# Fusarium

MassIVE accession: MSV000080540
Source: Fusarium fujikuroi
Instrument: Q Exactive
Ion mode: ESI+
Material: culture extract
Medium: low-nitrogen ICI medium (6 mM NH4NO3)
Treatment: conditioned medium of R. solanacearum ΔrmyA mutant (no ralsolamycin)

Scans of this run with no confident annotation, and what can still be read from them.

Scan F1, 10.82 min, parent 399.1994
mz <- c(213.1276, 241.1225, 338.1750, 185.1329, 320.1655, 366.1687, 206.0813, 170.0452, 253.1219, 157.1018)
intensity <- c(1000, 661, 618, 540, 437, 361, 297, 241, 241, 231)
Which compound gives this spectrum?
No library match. No formula scored well. Small ions: 157.1018 C12H13+.

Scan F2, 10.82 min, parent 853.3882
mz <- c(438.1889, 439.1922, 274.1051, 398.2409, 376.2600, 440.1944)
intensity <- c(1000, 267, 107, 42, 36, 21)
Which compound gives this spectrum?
Ion C46H58N2NaO12+, likely [2M+Na]+ of C23H29NO6; structure open. Another ion of the same compound would help confirm this.
Fragment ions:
- 398.2409 = C17H36NO9+
- 274.1051 = C13H17NNaO4+

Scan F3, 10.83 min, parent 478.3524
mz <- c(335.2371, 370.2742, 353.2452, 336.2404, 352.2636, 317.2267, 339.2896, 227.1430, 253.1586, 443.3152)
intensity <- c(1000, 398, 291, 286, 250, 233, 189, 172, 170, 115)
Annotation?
The ion is C28H48NO5+. Much of the strong signal is not assigned to this ion.
